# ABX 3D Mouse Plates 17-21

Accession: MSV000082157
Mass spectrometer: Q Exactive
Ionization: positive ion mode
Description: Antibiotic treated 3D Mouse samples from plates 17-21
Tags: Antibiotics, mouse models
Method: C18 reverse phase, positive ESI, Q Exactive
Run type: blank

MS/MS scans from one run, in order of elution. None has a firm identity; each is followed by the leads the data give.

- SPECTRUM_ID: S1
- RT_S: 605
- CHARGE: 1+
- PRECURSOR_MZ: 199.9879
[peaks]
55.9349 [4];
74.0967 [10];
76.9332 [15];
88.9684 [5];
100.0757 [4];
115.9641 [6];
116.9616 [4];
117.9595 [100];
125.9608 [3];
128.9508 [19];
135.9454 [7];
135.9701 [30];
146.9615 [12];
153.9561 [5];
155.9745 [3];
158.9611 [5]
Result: Reads as inorganic or metal-containing ion. Confidence 0.80.

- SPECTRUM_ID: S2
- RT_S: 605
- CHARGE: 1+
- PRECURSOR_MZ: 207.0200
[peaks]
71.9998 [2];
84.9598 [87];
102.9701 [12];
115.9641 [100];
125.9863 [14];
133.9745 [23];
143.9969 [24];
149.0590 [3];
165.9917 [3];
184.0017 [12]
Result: Reads as inorganic or metal-containing ion. Confidence 0.80.

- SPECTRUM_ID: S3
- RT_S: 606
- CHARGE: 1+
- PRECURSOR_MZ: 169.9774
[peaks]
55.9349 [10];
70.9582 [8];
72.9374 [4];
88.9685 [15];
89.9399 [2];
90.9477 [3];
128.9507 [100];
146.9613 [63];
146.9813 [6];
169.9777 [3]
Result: Reads as inorganic or metal-containing ion. Confidence 0.80.

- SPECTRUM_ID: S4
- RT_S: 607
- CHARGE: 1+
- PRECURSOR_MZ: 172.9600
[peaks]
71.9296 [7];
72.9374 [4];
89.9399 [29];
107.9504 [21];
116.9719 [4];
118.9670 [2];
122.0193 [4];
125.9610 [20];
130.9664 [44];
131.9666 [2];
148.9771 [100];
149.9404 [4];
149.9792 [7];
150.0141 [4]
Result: Reads as inorganic or metal-containing ion. Confidence 0.80.

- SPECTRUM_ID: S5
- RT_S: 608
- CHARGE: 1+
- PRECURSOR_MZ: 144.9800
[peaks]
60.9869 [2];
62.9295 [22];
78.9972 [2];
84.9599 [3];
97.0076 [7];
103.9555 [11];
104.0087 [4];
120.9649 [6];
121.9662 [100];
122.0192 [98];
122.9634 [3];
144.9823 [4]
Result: Reads as inorganic or metal-containing ion. Confidence 0.80.

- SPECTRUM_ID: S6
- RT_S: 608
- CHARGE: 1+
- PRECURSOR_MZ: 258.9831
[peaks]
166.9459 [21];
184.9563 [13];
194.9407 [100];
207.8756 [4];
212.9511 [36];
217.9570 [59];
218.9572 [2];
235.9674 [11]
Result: Reads as inorganic or metal-containing ion. Confidence 0.80.

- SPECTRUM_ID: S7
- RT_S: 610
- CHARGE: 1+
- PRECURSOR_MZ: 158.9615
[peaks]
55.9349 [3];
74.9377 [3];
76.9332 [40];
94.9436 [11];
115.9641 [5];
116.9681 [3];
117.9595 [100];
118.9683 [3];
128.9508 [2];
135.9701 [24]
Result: Reads as inorganic or metal-containing ion. Confidence 0.80.

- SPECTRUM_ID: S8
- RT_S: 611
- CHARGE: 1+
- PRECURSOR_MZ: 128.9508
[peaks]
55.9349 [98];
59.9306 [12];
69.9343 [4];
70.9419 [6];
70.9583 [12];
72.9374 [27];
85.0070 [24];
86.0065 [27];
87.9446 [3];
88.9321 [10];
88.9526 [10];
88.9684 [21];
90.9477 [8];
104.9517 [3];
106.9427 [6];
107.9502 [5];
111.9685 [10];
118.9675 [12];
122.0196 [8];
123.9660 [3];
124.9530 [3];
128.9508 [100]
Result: Reads as inorganic or metal-containing ion. Confidence 0.80.

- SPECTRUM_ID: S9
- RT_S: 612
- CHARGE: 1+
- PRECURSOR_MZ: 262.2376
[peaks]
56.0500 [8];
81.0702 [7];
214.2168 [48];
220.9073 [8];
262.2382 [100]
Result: Fragments: 214.2168 C13H28NO+, 81.0702 C6H9+, 56.0500 C3H6N+. Ion formula probably C14H32NO3+. Confidence 0.79.
Possible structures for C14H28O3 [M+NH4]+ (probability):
8-hydroxytetradecanoic acid, CCCCCCC(O)CCCCCCC(=O)O, p=0.14
13-hydroxytetradecanoate, CC(O)CCCCCCCCCCCC(=O)O, p=0.05
methyl 13-hydroxytridecanoate, COC(=O)CCCCCCCCCCCCO, p=0.04
not listed, p=0.77

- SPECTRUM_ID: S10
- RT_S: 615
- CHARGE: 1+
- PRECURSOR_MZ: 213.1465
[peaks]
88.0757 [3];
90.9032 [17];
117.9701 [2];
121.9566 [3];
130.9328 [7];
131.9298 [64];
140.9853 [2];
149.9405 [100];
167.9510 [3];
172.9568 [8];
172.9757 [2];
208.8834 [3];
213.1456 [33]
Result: Reads as inorganic or metal-containing ion. Confidence 0.80.

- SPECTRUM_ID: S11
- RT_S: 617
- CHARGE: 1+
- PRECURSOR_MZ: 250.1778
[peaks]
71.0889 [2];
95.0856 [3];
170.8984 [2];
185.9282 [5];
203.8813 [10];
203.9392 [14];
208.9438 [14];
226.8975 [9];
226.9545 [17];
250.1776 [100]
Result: Reads as inorganic or metal-containing ion. Confidence 0.80.

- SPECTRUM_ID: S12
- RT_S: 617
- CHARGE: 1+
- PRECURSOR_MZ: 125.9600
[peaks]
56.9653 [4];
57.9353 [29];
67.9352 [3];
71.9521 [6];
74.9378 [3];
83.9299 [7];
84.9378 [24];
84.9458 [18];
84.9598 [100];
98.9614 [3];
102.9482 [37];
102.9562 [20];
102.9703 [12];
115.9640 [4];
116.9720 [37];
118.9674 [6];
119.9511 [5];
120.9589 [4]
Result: Reads as inorganic or metal-containing ion. Confidence 0.80.

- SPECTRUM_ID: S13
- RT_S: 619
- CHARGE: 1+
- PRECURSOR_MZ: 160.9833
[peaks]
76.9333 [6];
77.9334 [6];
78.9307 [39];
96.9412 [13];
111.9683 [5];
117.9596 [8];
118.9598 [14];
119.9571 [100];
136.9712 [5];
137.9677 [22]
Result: Reads as inorganic or metal-containing ion. Confidence 0.80.

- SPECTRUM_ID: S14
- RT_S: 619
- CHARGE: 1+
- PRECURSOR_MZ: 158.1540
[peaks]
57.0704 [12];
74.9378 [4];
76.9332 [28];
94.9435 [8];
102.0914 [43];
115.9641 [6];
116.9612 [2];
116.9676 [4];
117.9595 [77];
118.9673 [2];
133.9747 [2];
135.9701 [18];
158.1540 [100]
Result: Main product ions: 102.0914 C5H12NO+, 57.0704 C4H9+. Ion formula probably C9H20NO+.

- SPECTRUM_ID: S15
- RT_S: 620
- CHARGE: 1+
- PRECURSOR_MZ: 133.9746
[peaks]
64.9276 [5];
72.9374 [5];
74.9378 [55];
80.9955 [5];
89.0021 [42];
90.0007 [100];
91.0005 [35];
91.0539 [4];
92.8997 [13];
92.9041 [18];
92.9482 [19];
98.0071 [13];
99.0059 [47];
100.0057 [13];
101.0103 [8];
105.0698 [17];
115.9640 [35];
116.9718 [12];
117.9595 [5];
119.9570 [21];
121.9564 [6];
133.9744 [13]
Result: Reads as inorganic or metal-containing ion. A better scan would help confirm this. Confidence 0.78.

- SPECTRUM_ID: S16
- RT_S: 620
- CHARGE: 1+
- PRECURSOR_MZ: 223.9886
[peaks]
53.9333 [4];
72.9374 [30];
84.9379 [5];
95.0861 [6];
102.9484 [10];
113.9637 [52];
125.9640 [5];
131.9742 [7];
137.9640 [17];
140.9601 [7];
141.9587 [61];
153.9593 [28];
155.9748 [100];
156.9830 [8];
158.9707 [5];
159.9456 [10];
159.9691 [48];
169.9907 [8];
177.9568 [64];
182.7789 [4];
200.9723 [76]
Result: Reads as inorganic or metal-containing ion. Confidence 0.80.

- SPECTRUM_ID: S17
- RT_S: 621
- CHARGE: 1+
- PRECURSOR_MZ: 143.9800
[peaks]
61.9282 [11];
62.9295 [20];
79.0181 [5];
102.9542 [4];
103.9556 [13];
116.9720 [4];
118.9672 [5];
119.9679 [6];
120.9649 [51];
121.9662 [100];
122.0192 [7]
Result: Reads as inorganic or metal-containing ion. Confidence 0.80.

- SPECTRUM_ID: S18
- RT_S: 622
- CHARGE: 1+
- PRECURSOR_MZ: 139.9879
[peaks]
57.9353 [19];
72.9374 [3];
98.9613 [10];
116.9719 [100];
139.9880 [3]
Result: Reads as inorganic or metal-containing ion. A better scan would help confirm this. Confidence 0.78.

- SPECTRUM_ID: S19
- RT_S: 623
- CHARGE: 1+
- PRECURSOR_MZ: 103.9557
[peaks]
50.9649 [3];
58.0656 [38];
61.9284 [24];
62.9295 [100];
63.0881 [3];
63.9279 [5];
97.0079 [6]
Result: Reads as inorganic or metal-containing ion. Confidence 0.80.

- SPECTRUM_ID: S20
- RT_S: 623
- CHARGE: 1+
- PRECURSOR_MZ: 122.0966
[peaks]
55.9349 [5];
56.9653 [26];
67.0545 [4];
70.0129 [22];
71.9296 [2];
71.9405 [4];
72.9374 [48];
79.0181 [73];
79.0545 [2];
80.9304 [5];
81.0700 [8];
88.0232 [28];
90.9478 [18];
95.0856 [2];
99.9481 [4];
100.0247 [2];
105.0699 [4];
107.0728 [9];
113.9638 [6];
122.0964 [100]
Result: Ion formula probably C8H12N+. The call may need more than this one scan. Much of the strong signal is not assigned to this ion.

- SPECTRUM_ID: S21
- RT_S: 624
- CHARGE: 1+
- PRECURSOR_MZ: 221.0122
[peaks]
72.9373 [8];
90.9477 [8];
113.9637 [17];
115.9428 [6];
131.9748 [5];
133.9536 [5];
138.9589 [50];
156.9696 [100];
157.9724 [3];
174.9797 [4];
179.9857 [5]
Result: Reads as inorganic or metal-containing ion. Confidence 0.80.

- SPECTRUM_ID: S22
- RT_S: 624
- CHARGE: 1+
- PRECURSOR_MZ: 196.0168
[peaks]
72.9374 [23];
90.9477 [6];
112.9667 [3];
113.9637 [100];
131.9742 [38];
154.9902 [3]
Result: Reads as inorganic or metal-containing ion. Confidence 0.80.
